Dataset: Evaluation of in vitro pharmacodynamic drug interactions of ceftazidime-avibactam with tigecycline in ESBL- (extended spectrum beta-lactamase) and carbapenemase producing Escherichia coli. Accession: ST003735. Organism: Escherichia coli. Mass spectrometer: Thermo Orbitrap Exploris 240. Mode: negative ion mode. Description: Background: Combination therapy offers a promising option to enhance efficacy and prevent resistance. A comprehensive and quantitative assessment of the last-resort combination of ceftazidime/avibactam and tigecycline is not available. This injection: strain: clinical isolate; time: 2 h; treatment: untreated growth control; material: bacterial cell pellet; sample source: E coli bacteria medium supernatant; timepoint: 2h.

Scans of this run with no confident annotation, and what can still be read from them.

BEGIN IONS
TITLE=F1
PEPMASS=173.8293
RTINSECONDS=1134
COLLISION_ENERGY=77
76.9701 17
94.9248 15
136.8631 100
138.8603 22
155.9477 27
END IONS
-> Reads as inorganic or metal-containing ion. (p = 0.80)

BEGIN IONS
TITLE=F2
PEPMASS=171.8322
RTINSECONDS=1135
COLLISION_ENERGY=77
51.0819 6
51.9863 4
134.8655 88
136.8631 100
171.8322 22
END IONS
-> Reads as inorganic or metal-containing ion. This scan alone may not settle the call. (p = 0.78)

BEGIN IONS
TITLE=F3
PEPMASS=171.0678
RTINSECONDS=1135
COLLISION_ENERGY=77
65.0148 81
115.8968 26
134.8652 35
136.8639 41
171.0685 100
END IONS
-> Ion C9H7N4-, likely [M-H]- of C9H8N4; structure open. The spectrum may be mixed.
